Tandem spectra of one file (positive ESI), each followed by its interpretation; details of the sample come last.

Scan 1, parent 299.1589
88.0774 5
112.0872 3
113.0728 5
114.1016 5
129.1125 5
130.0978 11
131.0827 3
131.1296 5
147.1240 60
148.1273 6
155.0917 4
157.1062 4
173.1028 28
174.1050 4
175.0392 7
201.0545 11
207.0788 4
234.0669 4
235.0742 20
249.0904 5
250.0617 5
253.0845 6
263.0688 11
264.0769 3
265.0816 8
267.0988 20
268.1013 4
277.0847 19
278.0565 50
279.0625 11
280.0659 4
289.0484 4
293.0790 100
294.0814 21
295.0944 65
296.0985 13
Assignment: Low-mass fragments fit 147.1240 C5H15N4O+, 131.1296 C5H15N4+. Formula: undetermined. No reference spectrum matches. Retention 201 s.

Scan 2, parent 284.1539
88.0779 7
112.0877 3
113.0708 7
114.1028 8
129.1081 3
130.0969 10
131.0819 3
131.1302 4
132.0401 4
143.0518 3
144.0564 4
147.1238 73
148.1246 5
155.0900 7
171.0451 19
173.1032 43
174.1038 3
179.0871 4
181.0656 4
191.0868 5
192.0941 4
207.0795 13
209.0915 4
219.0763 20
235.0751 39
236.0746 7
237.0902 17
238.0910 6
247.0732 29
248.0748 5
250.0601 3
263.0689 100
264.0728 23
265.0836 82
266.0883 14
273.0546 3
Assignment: Low-mass fragments fit 147.1238 C5H15N4O+, 113.0708 C5H9N2O+. Formula: undetermined. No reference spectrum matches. Retention 201 s.

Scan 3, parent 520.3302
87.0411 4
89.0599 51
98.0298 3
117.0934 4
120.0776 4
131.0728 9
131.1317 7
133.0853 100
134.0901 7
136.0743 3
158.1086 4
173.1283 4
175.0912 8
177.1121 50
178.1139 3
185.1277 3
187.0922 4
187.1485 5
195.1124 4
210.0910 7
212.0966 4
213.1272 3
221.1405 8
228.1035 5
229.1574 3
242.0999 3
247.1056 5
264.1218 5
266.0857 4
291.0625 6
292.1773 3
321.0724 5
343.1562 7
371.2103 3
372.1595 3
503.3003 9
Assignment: Likely undecaethylene glycol, OCCOCCOCCOCCOCCOCCOCCOCCOCCOCCOCCO (C22H46O12, [M+NH4]+). Likely class: Organooxygen compounds. Retention 205 s.
Chance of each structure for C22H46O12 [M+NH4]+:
undecaethylene glycol, OCCOCCOCCOCCOCCOCCOCCOCCOCCOCCOCCO: 0.90
other: 0.10
Peak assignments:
89.0599 = C4H9O2+
133.0853 = C6H13O3+
177.1121 = C8H17O4+
187.1485 = C14H19+
210.0910 = C14H12NO+
264.1218 = C14H18NO4+
503.3003 = C22H47O12+ loss of NH3

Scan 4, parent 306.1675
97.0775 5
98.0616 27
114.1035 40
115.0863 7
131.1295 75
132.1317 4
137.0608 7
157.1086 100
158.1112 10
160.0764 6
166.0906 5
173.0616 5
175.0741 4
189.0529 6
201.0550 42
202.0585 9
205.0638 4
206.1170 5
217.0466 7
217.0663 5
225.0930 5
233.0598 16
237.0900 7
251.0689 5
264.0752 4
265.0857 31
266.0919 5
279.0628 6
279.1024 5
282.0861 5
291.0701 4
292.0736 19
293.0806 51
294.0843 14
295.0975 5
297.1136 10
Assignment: Low-mass fragments fit 131.1295 C5H15N4+, 115.0863 C5H11N2O+. Formula: undetermined. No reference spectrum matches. Retention 206 s.

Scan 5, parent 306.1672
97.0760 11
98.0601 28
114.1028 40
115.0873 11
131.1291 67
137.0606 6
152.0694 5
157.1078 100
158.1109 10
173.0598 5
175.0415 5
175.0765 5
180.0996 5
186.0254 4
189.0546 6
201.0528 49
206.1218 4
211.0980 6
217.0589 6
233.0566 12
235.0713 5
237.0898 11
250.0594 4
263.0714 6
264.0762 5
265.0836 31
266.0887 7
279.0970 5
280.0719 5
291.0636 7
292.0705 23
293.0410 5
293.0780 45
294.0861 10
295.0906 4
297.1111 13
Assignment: Low-mass fragments fit 131.1291 C5H15N4+, 115.0873 C5H11N2O+, 97.0760 C5H9N2+. Formula: undetermined. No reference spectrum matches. Retention 208 s.

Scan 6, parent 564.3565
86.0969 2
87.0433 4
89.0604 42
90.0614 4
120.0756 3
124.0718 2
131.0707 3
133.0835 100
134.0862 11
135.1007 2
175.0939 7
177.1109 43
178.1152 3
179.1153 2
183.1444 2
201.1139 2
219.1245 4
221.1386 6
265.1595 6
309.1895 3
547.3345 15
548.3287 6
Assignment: Best structure, with high confidence: dodecaethylene glycol, OCCOCCOCCOCCOCCOCCOCCOCCOCCOCCOCCOCCO (C24H50O13, [M+NH4]+). Much of the strong signal is not assigned to this ion. Retention 209 s.

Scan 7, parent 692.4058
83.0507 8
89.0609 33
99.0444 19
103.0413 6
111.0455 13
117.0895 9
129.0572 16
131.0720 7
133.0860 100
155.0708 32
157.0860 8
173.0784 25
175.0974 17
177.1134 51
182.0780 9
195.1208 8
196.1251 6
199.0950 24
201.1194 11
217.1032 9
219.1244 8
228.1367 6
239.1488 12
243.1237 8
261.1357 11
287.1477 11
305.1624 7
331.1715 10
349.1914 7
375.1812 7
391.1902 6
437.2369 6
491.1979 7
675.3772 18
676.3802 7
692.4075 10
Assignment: Best ion formula, uncertain: C30H62NO16+. Retention 210 s.
Peak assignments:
99.0444 = C5H7O2+
117.0895 = C6H13O2+
133.0860 = C6H13O3+
155.0708 = C8H11O3+
157.0860 = C8H13O3+
175.0974 = C8H15O4+
195.1208 = C8H19O5+
199.0950 = C10H15O4+
228.1367 = C15H18NO+
239.1488 = C10H23O6+
243.1237 = C12H19O5+
287.1477 = C14H23O6+
331.1715 = C16H27O7+
349.1914 = C27H25+
375.1812 = C21H27O6+
491.1979 = C18H35O15+
675.3772 = C30H59O16+ loss of NH3
692.4075 = precursor

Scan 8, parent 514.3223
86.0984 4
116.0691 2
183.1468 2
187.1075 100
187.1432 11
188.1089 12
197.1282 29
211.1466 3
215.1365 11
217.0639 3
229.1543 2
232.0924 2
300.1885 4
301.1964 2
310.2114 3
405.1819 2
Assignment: Best ion formula, uncertain: C24H44N5O7+. Retention 211 s.
Peak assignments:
187.1075 = C8H15N2O3+
187.1432 = C9H19N2O2+
197.1282 = C10H17N2O2+

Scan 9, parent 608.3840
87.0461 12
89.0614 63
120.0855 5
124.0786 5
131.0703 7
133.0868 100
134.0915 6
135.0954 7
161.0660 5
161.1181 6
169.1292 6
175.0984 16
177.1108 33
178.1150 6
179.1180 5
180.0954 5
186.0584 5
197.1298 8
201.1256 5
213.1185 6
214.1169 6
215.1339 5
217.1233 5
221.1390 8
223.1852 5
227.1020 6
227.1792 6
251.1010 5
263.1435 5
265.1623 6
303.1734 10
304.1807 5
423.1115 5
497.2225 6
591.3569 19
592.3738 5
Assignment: Likely HO-PEG13-OH, OCCOCCOCCOCCOCCOCCOCCOCCOCCOCCOCCOCCOCCO (C26H54O14, [M+NH4]+). A better scan would help confirm this. Retention 212 s.
Chance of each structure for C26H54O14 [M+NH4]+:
HO-PEG13-OH, OCCOCCOCCOCCOCCOCCOCCOCCOCCOCCOCCOCCOCCO: 0.72
other: 0.28
Peak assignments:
131.0703 = C6H11O3+
133.0868 = C6H13O3+
161.1181 = C8H17O3+
177.1108 = C8H17O4+
201.1256 = C14H17O+
217.1233 = C14H17O2+
221.1390 = C10H21O5+
227.1792 = C17H23+
263.1435 = C19H19O+
265.1623 = C12H25O6+
303.1734 = C22H23O+
591.3569 = C26H55O14+ loss of NH3

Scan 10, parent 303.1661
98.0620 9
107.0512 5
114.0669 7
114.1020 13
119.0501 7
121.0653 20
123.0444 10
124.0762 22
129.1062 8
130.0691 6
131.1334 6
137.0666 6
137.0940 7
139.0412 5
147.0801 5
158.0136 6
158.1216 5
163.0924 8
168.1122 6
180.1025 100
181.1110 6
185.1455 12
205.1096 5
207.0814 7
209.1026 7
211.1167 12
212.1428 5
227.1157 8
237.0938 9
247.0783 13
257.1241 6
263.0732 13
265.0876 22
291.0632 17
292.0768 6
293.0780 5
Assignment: Best ion formula, uncertain: C12H23N4O5+. This spectrum alone may not be enough to confirm it. Retention 212 s.
Peak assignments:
114.1020 = C5H12N3+
119.0501 = C8H7O+
121.0653 = C8H9O+
123.0444 = C7H7O2+
124.0762 = C7H10NO+
147.0801 = C10H11O+
168.1122 = C8H14N3O+
180.1025 = C10H14NO2+
209.1026 = C9H13N4O2+ loss of C3H10O3
211.1167 = C9H15N4O2+ loss of C3H8O3
257.1241 = C10H17N4O4+ loss of C2H6O

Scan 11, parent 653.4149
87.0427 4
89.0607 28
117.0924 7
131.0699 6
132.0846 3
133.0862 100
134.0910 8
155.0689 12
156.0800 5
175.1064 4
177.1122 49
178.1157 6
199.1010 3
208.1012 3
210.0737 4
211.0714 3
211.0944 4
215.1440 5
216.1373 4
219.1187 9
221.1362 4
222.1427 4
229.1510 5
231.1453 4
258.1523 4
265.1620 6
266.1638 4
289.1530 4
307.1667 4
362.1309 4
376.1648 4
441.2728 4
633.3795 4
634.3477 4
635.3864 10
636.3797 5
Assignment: [M+NH4]+ of C28H58O15; best candidate, uncertain: HO-PEG14-OH, OCCOCCOCCOCCOCCOCCOCCOCCOCCOCCOCCOCCOCCOCCO. What was isolated is the M+1 isotope of that ion. Retention 212 s.

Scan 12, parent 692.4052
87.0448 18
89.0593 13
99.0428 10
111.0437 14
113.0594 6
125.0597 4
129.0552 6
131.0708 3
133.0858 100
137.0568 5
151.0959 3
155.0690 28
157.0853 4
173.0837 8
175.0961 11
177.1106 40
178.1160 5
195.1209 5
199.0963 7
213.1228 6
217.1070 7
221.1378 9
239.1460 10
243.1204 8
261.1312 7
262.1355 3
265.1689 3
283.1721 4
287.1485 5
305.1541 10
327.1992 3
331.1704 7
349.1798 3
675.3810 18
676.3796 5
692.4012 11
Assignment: Best ion formula, uncertain: C30H62NO16+. Retention 218 s.
Peak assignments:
87.0448 = C4H7O2+
89.0593 = C4H9O2+
99.0428 = C5H7O2+
111.0437 = C6H7O2+
113.0594 = C6H9O2+
125.0597 = C7H9O2+
129.0552 = C6H9O3+
133.0858 = C6H13O3+
155.0690 = C8H11O3+
157.0853 = C8H13O3+
175.0961 = C8H15O4+
177.1106 = C8H17O4+
195.1209 = C8H19O5+
199.0963 = C10H15O4+
217.1070 = C10H17O5+
221.1378 = C10H21O5+
243.1204 = C12H19O5+
261.1312 = C12H21O6+
287.1485 = C14H23O6+
305.1541 = C21H21O2+
331.1704 = C23H23O2+
675.3810 = C30H59O16+ loss of NH3
692.4012 = precursor

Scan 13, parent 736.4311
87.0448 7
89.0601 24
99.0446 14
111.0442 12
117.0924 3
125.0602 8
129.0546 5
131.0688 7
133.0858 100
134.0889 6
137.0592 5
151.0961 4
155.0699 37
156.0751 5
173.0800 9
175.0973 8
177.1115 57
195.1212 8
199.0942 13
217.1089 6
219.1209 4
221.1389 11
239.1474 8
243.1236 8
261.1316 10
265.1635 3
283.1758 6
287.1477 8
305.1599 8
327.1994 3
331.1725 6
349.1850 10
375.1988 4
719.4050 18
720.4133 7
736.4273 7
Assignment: Best ion formula, uncertain: C32H66NO17+. Retention 221 s.
Peak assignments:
87.0448 = C4H7O2+
89.0601 = C4H9O2+
99.0446 = C5H7O2+
111.0442 = C6H7O2+
125.0602 = C7H9O2+
129.0546 = C6H9O3+
131.0688 = C6H11O3+
133.0858 = C6H13O3+
137.0592 = C8H9O2+
151.0961 = C6H15O4+
155.0699 = C8H11O3+
173.0800 = C8H13O4+
175.0973 = C8H15O4+
177.1115 = C8H17O4+
195.1212 = C8H19O5+
199.0942 = C10H15O4+
219.1209 = C10H19O5+
221.1389 = C10H21O5+
239.1474 = C10H23O6+
243.1236 = C12H19O5+
261.1316 = C12H21O6+
283.1758 = C12H27O7+
287.1477 = C14H23O6+
305.1599 = C14H25O7+
331.1725 = C16H27O7+
349.1850 = C16H29O8+
719.4050 = C32H63O17+ loss of NH3
736.4273 = precursor

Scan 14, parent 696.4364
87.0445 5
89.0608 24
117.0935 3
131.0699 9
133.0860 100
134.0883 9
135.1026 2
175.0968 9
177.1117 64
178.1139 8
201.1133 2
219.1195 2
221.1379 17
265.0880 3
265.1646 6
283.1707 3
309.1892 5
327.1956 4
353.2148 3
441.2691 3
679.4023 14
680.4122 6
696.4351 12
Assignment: Likely HO-PEG15-OH, OCCOCCOCCOCCOCCOCCOCCOCCOCCOCCOCCOCCOCCOCCOCCO (C30H62O16, [M+NH4]+). Likely class: Organooxygen compounds. Retention 221 s.
Chance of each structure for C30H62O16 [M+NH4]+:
HO-PEG15-OH, OCCOCCOCCOCCOCCOCCOCCOCCOCCOCCOCCOCCOCCOCCOCCO: 0.71
other: 0.29
Peak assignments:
87.0445 = C4H7O2+
89.0608 = C4H9O2+
131.0699 = C6H11O3+
133.0860 = C6H13O3+
175.0968 = C8H15O4+
177.1117 = C8H17O4+
221.1379 = C10H21O5+
265.1646 = C12H25O6+
309.1892 = C14H29O7+
327.1956 = C21H27O3+
696.4351 = precursor

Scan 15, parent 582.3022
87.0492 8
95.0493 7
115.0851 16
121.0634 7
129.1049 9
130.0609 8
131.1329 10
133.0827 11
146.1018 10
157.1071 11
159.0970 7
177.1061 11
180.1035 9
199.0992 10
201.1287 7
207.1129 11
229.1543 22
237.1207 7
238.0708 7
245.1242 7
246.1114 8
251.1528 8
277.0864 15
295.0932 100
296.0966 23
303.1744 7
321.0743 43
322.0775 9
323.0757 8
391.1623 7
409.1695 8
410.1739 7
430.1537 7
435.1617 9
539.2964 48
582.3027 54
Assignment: Ion C29H40N7O6+, likely [M+H]+ of C29H39N7O6; structure open. A better scan would help confirm this. Retention 222 s.
Chance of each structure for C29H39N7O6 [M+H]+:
COc1cc(C2Oc3ccc(C=CC(=O)NCCCCNC(N)=O)cc3C2C(=O)NCCCCNC(=N)N)ccc1O (in silico): 0.12
other: 0.88
Peak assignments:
95.0493 = C6H7O+
130.0609 = C4H8N3O2+
157.1071 = C6H13N4O+
207.1129 = C11H15N2O2+
229.1543 = C11H21N2O3+
245.1242 = C9H17N4O4+
246.1114 = C14H16NO3+
251.1528 = C17H19N2+
323.0757 = C16H11N4O4+
435.1617 = C23H23N4O5+
539.2964 = C28H39N6O5+ loss of HNCO
582.3027 = precursor

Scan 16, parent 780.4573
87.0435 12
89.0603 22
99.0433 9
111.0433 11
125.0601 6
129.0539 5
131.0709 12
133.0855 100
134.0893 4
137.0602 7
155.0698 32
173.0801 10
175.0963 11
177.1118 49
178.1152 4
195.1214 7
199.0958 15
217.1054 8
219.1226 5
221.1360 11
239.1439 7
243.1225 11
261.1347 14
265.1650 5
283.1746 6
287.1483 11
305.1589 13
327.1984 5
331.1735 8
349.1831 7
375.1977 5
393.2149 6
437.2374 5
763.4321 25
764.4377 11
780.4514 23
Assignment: Neutral losses: NH3 to 763.4321. Low-mass fragments fit 125.0601 C7H9O2+, 89.0603 C4H9O2+, 87.0435 C4H7O2+. Formula: undetermined. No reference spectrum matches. Retention 224 s.

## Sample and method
Organisms in the study include: Homo sapiens, Bacteria
Mass spectrometer: Orbitrap Fusion
Preparation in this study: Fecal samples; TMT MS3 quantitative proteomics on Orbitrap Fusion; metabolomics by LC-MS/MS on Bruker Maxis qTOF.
Data set: UC Severity Multiomics MSV000082094
